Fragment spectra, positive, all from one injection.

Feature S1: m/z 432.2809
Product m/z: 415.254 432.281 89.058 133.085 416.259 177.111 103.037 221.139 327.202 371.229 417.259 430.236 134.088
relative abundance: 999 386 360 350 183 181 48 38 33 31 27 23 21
Likely Nonaethylene glycol, OCCOCCOCCOCCOCCOCCOCCOCCOCCO (C18H38O10, [M+NH4]+). Class: Organooxygen compounds. Elutes at 2.6 min.
Peak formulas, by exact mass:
  m/z 133.085 C6H13O3+ (piece *CCOCCOCCO)
  m/z 415.254 C18H39O10+ (loss of NH3)
  m/z 432.281 C18H42NO10+ (precursor)
Structure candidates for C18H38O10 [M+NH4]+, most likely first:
  Nonaethylene glycol, OCCOCCOCCOCCOCCOCCOCCOCCOCCO, p=0.87
  something else, p=0.13

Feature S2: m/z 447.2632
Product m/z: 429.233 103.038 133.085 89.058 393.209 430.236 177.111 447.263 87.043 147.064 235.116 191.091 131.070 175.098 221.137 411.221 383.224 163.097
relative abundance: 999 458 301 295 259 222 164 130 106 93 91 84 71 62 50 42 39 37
Low-mass fragments fit 133.085 C6H13O3+, 131.070 C6H11O3+. Elutes at 2.6 min.

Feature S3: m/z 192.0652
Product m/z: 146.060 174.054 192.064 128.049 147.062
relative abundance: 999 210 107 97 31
Likely (2-oxo-2,3-dihydro-1H-indol-3-yl)acetic acid, O=C(O)CC1C(O)=Nc2ccccc21 (C10H9NO3, [M+H]+). Class: Indoles and derivatives. Elutes at 2.4 min.
Peak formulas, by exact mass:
  m/z 128.049 C9H6N+ (loss of CH2O2 + H2O)
  m/z 146.060 C9H8NO+ (loss of CH2O2)
  m/z 174.054 C10H8NO2+ (loss of H2O)
  m/z 192.064 C10H10NO3+ (precursor)
Structure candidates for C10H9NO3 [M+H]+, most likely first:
  (2-oxo-2,3-dihydro-1H-indol-3-yl)acetic acid, O=C(O)CC1C(O)=Nc2ccccc21, p=0.78
  4-hydroxy-1,2-dihydroquinoline-2-carboxylic acid, O=C(O)C1C=C(O)c2ccccc2N1, p=0.03
  something else, p=0.19

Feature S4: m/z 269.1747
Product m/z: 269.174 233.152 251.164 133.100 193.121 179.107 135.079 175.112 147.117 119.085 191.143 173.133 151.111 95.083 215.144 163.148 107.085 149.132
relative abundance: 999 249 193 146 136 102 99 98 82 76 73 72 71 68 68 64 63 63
Likely formula C15H24O4 ([M+H]+, ion C15H25O4+). Elutes at 2.4 min.
Peak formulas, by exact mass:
  m/z 107.085 C8H11+
  m/z 119.085 C9H11+
  m/z 133.100 C10H13+
  m/z 135.079 C9H11O+
  m/z 147.117 C11H15+
  m/z 149.132 C11H17+
  m/z 151.111 C10H15O+
  m/z 163.148 C12H19+
  m/z 173.133 C13H17+ (loss of C2H8O4)
  m/z 175.112 C12H15O+ (loss of C3H10O3)
  m/z 179.107 C11H15O2+ (loss of C4H10O2)
  m/z 191.143 C13H19O+ (loss of C2H6O3)
  m/z 193.121 C12H17O2+ (loss of C3H8O2)
  m/z 233.152 C15H21O2+ (loss of 2 H2O)
  m/z 269.174 C15H25O4+ (precursor)
Structure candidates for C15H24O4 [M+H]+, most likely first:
  Deoxydihydro-artemisinin, CC1CCC2C(C)C(O)OC3OC4(C)CCC1C32O4, p=0.10
  CC1CCC2C(C)COC3OC4(C)CCC1C32OO4, p=0.03
  something else, p=0.87

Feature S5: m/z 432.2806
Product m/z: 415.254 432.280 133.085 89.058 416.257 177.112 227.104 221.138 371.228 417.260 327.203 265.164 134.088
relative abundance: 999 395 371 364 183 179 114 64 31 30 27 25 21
Likely Nonaethylene glycol, OCCOCCOCCOCCOCCOCCOCCOCCOCCO (C18H38O10, [M+NH4]+). Class: Organooxygen compounds. Elutes at 2.6 min.
Peak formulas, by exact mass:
  m/z 89.058 C4H9O2+ (piece *CCOCCO)
  m/z 133.085 C6H13O3+ (piece *CCOCCOCCO)
  m/z 221.138 C10H21O5+ (piece *CCOCCOCCOCCOCCO)
  m/z 415.254 C18H39O10+ (loss of NH3)
  m/z 432.280 C18H42NO10+ (precursor)
Structure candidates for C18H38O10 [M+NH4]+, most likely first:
  Nonaethylene glycol, OCCOCCOCCOCCOCCOCCOCCOCCOCCO, p=0.87
  something else, p=0.13

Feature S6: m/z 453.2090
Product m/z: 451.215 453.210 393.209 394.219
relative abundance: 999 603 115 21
Best ion formula, uncertain: C18H38KO10+. This ion alone may not settle the call. Some main peaks are unassigned, so the spectrum may be mixed. Elutes at 2.6 min.

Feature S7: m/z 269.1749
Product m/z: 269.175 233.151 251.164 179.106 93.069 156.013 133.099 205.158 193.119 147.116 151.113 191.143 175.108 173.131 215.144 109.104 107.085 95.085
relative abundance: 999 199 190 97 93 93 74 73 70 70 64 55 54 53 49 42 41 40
Likely formula C15H24O4 ([M+H]+, ion C15H25O4+). Elutes at 2.4 min.

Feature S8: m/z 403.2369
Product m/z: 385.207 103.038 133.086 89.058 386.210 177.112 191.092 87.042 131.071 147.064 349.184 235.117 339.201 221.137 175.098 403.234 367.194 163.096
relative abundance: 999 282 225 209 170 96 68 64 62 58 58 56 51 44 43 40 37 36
Likely magnesium adduct ion: MgC14H36N4O6Na+. Elutes at 2.5 min.

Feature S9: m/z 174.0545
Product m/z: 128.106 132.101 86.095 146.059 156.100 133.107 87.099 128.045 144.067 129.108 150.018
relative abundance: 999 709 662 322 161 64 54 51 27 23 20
Composition C10H8NO2+; not identified further. A better scan would help confirm this. Some main peaks are unassigned, so the spectrum may be mixed. Elutes at 2.4 min.

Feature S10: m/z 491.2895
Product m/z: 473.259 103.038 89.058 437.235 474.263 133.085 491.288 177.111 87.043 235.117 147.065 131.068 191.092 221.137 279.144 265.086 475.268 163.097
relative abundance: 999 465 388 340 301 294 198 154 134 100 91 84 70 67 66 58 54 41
Low-mass fragments fit 147.065 C6H11O4+, 133.085 C6H13O3+. Elutes at 2.7 min.

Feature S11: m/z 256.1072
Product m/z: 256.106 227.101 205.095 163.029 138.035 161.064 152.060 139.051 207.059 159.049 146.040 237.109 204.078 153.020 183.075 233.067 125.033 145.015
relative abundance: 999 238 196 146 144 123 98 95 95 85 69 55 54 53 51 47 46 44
No annotation. Elutes at 2.7 min.

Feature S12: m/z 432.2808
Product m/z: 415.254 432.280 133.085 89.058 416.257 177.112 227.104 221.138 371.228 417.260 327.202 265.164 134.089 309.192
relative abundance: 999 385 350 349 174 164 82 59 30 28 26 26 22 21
Likely Nonaethylene glycol, OCCOCCOCCOCCOCCOCCOCCOCCOCCO (C18H38O10, [M+NH4]+). Class: Organooxygen compounds. Elutes at 2.6 min.
Peak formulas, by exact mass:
  m/z 133.085 C6H13O3+ (piece *CCOCCOCCO)
  m/z 221.138 C10H21O5+ (piece *CCOCCOCCOCCOCCO)
  m/z 415.254 C18H39O10+ (loss of NH3)
  m/z 432.280 C18H42NO10+ (precursor)
Structure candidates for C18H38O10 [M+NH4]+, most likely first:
  Nonaethylene glycol, OCCOCCOCCOCCOCCOCCOCCOCCOCCO, p=0.87
  something else, p=0.13

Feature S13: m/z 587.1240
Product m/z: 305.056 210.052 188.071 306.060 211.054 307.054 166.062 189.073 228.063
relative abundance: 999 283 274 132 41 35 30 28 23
Candidate ion formulas, none certain: C18H28N4O16P+, score 0.19. Elutes at 2.7 min.

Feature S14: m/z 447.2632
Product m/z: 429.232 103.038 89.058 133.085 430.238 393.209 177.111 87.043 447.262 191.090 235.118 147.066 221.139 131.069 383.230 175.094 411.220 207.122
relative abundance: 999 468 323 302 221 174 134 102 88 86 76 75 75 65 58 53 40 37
Low-mass fragments fit 133.085 C6H13O3+, 87.043 C4H7O2+. Elutes at 2.6 min.

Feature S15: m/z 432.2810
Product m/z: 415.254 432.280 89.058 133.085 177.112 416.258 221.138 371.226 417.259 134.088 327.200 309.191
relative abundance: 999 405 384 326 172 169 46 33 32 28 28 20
Likely Nonaethylene glycol, OCCOCCOCCOCCOCCOCCOCCOCCOCCO (C18H38O10, [M+NH4]+). Class: Organooxygen compounds. Elutes at 2.6 min.
Peak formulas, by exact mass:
  m/z 133.085 C6H13O3+ (piece *CCOCCOCCO)
  m/z 221.138 C10H21O5+ (piece *CCOCCOCCOCCOCCO)
  m/z 415.254 C18H39O10+ (loss of NH3)
  m/z 432.280 C18H42NO10+ (precursor)
Structure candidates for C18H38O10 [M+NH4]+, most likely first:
  Nonaethylene glycol, OCCOCCOCCOCCOCCOCCOCCOCCOCCO, p=0.87
  something else, p=0.13

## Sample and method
Sample origin: Homo sapiens
Mass spectrometer: maXis impact HD
Study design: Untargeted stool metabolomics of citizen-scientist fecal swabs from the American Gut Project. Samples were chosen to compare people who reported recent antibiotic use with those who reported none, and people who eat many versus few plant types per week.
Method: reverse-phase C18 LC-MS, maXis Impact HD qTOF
Material: stool (fecal swab)
Extract: 90% ethanol-water
Study: American Gut Phase 1 - Metabolomics
